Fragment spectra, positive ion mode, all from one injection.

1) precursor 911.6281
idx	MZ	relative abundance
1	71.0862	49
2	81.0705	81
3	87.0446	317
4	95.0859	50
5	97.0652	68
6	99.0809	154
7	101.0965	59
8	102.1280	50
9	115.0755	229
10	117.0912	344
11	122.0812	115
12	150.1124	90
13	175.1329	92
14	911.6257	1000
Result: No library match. No confident formula. Small ions: 122.0812 C4H12NO3+, 102.1280 C6H16N+, 101.0965 C6H13O+, 99.0809 C6H11O+, 97.0652 C6H9O+, 95.0859 C7H11+, 87.0446 C4H7O2+, 81.0705 C6H9+, 71.0862 C5H11+. Eluted at 72.9 min.

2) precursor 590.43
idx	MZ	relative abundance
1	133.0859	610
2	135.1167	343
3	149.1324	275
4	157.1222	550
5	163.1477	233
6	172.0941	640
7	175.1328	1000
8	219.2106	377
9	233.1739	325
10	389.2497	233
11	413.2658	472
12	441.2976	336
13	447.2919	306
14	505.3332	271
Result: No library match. No confident formula. Small ions: 149.1324 C11H17+. Eluted at 73.0 min.

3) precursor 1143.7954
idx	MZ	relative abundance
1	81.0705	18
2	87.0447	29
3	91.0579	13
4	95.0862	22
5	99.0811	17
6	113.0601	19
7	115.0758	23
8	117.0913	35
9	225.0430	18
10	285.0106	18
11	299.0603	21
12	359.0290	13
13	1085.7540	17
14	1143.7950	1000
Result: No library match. No confident formula. Small ions: 117.0913 C6H13O2+, 115.0758 C6H11O2+, 113.0601 C6H9O2+, 99.0811 C6H11O+, 95.0862 C7H11+, 87.0447 C4H7O2+, 81.0705 C6H9+. Eluted at 72.6 min.

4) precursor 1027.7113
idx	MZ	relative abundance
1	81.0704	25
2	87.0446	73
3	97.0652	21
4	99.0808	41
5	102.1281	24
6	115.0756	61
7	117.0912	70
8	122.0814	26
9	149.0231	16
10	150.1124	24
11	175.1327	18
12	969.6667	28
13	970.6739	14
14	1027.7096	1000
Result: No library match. No confident formula. Small ions: 150.1124 C6H16NO3+, 122.0814 C4H12NO3+, 115.0756 C6H11O2+, 102.1281 C6H16N+, 99.0808 C6H11O+, 97.0652 C6H9O+, 87.0446 C4H7O2+, 81.0704 C6H9+. Eluted at 73.2 min.

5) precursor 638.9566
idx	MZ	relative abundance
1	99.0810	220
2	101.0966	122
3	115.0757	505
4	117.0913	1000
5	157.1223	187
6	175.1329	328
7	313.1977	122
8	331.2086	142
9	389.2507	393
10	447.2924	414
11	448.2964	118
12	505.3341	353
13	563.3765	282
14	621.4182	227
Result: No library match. No confident formula. Small ions: 117.0913 C6H13O2+, 115.0757 C6H11O2+, 101.0966 C6H13O+, 99.0810 C6H11O+. Eluted at 73.0 min.

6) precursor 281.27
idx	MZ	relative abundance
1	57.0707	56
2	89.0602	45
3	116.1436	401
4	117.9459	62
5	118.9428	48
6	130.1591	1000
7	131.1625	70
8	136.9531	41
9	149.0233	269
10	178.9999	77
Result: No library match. No confident formula. Small ions: 130.1591 C8H20N+, 116.1436 C7H18N+, 57.0707 C4H9+. Eluted at 73.6 min.

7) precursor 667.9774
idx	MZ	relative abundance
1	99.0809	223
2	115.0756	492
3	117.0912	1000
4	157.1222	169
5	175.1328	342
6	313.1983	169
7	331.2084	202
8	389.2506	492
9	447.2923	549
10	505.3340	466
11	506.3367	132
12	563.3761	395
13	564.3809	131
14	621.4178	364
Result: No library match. No confident formula. Small ions: 117.0912 C6H13O2+, 115.0756 C6H11O2+, 99.0809 C6H11O+. Eluted at 72.8 min.

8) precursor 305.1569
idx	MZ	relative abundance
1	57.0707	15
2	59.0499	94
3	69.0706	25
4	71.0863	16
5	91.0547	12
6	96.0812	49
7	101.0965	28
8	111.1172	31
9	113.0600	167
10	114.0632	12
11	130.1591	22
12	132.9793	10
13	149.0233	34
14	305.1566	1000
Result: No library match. No confident formula. Small ions: 130.1591 C8H20N+, 113.0600 C6H9O2+, 111.1172 C8H15+, 101.0965 C6H13O+, 96.0812 C6H10N+, 91.0547 C7H7+, 71.0863 C5H11+, 69.0706 C5H9+, 59.0499 C3H7O+, 57.0707 C4H9+. Eluted at 73.1 min.

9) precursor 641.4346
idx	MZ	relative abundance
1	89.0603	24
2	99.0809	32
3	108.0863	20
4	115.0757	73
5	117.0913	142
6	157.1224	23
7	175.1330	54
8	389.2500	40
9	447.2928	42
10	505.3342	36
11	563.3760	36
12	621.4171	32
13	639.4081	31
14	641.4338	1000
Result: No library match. No confident formula. Small ions: 117.0913 C6H13O2+, 115.0757 C6H11O2+, 99.0809 C6H11O+, 89.0603 C4H9O2+. Eluted at 72.8 min.

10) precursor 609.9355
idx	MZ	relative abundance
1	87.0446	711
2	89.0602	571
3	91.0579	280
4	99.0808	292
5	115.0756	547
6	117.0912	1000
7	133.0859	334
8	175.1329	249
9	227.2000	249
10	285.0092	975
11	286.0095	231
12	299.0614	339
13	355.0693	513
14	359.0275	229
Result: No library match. No confident formula. Small ions: 115.0756 C6H11O2+, 99.0808 C6H11O+, 89.0602 C4H9O2+, 87.0446 C4H7O2+. Eluted at 73.0 min.

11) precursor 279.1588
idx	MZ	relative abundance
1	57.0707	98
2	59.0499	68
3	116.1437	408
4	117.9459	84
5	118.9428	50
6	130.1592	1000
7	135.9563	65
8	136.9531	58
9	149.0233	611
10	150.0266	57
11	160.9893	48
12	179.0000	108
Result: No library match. No confident formula. Small ions: 130.1592 C8H20N+, 116.1437 C7H18N+, 59.0499 C3H7O+, 57.0707 C4H9+. Eluted at 73.2 min.

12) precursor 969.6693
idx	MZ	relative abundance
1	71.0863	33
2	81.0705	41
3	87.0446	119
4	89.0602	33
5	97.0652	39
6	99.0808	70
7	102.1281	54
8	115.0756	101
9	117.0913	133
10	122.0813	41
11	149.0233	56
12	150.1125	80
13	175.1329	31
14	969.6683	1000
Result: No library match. No confident formula. Small ions: 150.1125 C6H16NO3+, 122.0813 C4H12NO3+, 117.0913 C6H13O2+, 115.0756 C6H11O2+, 102.1281 C6H16N+, 99.0808 C6H11O+, 97.0652 C6H9O+, 89.0602 C4H9O2+, 87.0446 C4H7O2+, 81.0705 C6H9+, 71.0863 C5H11+. Eluted at 73.2 min.

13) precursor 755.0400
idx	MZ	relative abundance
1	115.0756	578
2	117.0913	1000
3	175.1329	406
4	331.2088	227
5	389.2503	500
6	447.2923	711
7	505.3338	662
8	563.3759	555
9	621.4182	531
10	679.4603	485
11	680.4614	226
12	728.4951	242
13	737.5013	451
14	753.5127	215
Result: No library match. No confident formula. Small ions: 117.0913 C6H13O2+, 115.0756 C6H11O2+. Eluted at 73.6 min.

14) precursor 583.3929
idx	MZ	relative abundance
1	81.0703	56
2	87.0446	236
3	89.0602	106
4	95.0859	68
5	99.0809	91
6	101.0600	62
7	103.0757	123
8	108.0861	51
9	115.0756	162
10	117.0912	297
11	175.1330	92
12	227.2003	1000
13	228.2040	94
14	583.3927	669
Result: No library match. No confident formula. Small ions: 115.0756 C6H11O2+, 103.0757 C5H11O2+, 101.0600 C5H9O2+, 99.0809 C6H11O+, 95.0859 C7H11+, 89.0602 C4H9O2+, 87.0446 C4H7O2+, 81.0703 C6H9+. Eluted at 72.9 min.

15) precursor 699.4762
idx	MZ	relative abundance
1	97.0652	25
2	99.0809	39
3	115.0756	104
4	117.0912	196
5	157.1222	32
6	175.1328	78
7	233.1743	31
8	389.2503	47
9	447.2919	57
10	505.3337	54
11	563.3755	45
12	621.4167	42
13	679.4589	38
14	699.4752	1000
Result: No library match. No confident formula. Small ions: 115.0756 C6H11O2+, 99.0809 C6H11O+, 97.0652 C6H9O+. Eluted at 73.2 min.

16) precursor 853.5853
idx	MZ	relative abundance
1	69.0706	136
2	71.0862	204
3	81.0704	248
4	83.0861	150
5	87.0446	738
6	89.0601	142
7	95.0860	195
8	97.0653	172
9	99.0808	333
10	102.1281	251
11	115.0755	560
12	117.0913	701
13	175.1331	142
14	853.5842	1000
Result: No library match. No confident formula. Small ions: 117.0913 C6H13O2+, 102.1281 C6H16N+, 99.0808 C6H11O+, 97.0653 C6H9O+, 95.0860 C7H11+, 89.0601 C4H9O2+, 87.0446 C4H7O2+, 83.0861 C6H11+, 81.0704 C6H9+, 71.0862 C5H11+, 69.0706 C5H9+. Eluted at 73.5 min.

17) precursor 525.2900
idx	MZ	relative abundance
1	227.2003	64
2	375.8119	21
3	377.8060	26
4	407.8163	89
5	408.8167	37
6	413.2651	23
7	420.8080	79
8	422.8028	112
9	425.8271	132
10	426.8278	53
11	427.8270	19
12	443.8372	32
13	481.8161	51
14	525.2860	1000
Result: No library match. No confident formula. Eluted at 73.0 min.

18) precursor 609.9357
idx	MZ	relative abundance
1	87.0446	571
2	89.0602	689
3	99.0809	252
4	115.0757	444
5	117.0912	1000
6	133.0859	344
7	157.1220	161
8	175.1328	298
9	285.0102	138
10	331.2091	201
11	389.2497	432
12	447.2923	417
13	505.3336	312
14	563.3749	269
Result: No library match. No confident formula. Small ions: 115.0757 C6H11O2+, 99.0809 C6H11O+, 89.0602 C4H9O2+, 87.0446 C4H7O2+. Eluted at 73.6 min.

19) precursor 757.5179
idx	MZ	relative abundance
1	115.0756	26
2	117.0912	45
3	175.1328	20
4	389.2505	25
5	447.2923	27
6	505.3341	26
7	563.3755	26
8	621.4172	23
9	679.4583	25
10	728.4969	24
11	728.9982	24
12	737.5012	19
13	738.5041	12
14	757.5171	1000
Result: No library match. No confident formula. Small ions: 115.0756 C6H11O2+. Eluted at 73.3 min.

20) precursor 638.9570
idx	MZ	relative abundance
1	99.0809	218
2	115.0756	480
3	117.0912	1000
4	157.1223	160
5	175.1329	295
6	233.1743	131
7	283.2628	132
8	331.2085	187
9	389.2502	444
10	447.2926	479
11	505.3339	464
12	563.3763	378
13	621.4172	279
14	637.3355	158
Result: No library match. No confident formula. Small ions: 115.0756 C6H11O2+, 99.0809 C6H11O+. Eluted at 73.5 min.

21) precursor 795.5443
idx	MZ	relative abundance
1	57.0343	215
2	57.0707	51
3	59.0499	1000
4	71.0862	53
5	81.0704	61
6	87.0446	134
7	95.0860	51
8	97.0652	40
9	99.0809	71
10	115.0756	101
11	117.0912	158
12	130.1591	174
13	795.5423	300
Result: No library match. No confident formula. Small ions: 130.1591 C8H20N+, 115.0756 C6H11O2+, 99.0809 C6H11O+, 95.0860 C7H11+, 87.0446 C4H7O2+, 81.0704 C6H9+, 71.0862 C5H11+, 59.0499 C3H7O+, 57.0707 C4H9+, 57.0343 C3H5O+. Eluted at 72.6 min.

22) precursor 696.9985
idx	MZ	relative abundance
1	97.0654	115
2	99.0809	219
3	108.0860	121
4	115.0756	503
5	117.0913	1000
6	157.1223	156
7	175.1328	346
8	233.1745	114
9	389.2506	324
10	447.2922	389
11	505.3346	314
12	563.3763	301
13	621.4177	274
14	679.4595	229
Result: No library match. No confident formula. Small ions: 117.0913 C6H13O2+, 115.0756 C6H11O2+, 99.0809 C6H11O+, 97.0654 C6H9O+. Eluted at 72.8 min.

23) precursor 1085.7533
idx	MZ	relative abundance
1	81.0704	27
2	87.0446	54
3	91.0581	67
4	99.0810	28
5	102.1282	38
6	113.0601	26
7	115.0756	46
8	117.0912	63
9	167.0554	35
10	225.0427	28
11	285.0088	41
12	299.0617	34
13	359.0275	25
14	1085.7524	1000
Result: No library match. No confident formula. Small ions: 117.0912 C6H13O2+, 115.0756 C6H11O2+, 113.0601 C6H9O2+, 102.1282 C6H16N+, 99.0810 C6H11O+, 87.0446 C4H7O2+, 81.0704 C6H9+. Eluted at 73.2 min.

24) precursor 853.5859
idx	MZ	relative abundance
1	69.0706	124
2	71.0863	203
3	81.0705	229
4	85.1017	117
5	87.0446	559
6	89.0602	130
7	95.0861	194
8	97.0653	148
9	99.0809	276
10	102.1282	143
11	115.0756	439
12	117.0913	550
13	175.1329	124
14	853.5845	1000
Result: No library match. No confident formula. Small ions: 117.0913 C6H13O2+, 115.0756 C6H11O2+, 102.1282 C6H16N+, 99.0809 C6H11O+, 97.0653 C6H9O+, 95.0861 C7H11+, 89.0602 C4H9O2+, 87.0446 C4H7O2+, 85.1017 C6H13+, 81.0705 C6H9+, 71.0863 C5H11+, 69.0706 C5H9+. Eluted at 73.0 min.

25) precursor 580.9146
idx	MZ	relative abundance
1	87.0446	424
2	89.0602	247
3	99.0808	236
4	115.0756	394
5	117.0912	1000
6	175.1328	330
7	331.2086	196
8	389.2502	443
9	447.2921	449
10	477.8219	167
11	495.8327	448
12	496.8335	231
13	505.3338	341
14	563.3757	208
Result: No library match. No confident formula. Small ions: 99.0808 C6H11O+, 89.0602 C4H9O2+, 87.0446 C4H7O2+. Eluted at 72.9 min.

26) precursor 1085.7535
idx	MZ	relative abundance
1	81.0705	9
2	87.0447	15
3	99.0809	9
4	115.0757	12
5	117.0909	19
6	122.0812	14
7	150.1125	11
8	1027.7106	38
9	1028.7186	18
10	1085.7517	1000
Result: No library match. No confident formula. Small ions: 150.1125 C6H16NO3+, 122.0812 C4H12NO3+, 115.0757 C6H11O2+, 99.0809 C6H11O+, 87.0447 C4H7O2+, 81.0705 C6H9+. Eluted at 72.6 min.

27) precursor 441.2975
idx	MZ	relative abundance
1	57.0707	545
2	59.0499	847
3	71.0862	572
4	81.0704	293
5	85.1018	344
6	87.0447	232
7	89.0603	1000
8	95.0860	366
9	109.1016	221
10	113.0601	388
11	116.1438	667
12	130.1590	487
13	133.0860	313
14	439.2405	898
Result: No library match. No confident formula. Small ions: 130.1590 C8H20N+, 116.1438 C7H18N+, 113.0601 C6H9O2+, 109.1016 C8H13+, 95.0860 C7H11+, 89.0603 C4H9O2+, 87.0447 C4H7O2+, 85.1018 C6H13+, 81.0704 C6H9+, 71.0862 C5H11+, 59.0499 C3H7O+, 57.0707 C4H9+. Eluted at 72.7 min.

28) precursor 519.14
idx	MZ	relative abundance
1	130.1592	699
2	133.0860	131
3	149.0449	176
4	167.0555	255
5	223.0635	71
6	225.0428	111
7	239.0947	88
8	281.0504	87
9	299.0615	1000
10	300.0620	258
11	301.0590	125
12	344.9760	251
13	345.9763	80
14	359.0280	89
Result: Reads as siloxane background ion. This scan alone may not settle the call. Eluted at 72.8 min.

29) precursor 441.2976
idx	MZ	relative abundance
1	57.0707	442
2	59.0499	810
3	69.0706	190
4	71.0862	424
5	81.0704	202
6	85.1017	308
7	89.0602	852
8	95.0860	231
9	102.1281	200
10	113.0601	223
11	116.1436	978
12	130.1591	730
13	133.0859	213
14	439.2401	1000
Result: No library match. No confident formula. Small ions: 130.1591 C8H20N+, 116.1436 C7H18N+, 113.0601 C6H9O2+, 102.1281 C6H16N+, 95.0860 C7H11+, 89.0602 C4H9O2+, 85.1017 C6H13+, 81.0704 C6H9+, 71.0862 C5H11+, 69.0706 C5H9+, 59.0499 C3H7O+, 57.0707 C4H9+. Eluted at 73.5 min.

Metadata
Organism: Theonella swinhoei
MS platform: Q Exactive
Preparation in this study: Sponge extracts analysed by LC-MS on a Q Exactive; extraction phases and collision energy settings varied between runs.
Dataset: Theonella swinhoei (white chemotype)
Accession: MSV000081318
